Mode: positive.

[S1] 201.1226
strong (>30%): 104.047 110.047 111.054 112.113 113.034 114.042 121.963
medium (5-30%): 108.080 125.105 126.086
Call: Tentative formulas, best first: C9H17N2O3+ (score 0.31, explains 57%). Low-mass fragments fit 112.113 C7H14N+. Retention 2.9 min.

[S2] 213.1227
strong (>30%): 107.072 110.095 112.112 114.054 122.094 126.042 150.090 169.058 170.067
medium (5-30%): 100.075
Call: Best ion formula, uncertain: C10H17N2O3+. Estimated probability 0.55. Retention 4.2 min.
Annotated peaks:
- m/z 150.090 C9H12NO+ (CH5NO2 lost)
- m/z 114.054 C5H8NO2+ (C5H9NO lost)
- m/z 112.112 C7H14N+
- m/z 110.095 C7H12N+
- m/z 100.075 C5H10NO+

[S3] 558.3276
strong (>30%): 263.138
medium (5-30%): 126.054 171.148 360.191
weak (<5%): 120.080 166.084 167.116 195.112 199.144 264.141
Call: Likely CC(C)C(N)C(=O)NC(C(=O)N1CCCC1C(=O)N1CCCC1C(=O)NC(Cc1ccccc1)C(=O)O)C(C)C or a close isomer (C29H43N5O6, [M+H]+). Likely class: Polypeptides. Estimated probability 0.75. Retention 7.8 min.
Annotated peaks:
- m/z 360.191 C19H26N3O4+
- m/z 263.138 C14H19N2O3+
- m/z 195.112 C10H15N2O2+
- m/z 171.148 C9H19N2O+
- m/z 126.054 C6H8NO2+
Ranked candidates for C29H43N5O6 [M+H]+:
- CC(C)C(N)C(=O)NC(C(=O)N1CCCC1C(=O)N1CCCC1C(=O)NC(Cc1ccccc1)C(=O)O)C(C)C, p=75%
- other, p=25%

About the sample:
Organism listed for the study: Environmental
Instrument: Agilent 6545 LC/Q-TOF
Sample: treatment: FludrocortisoneAcetate; medium: GAM medium
Study: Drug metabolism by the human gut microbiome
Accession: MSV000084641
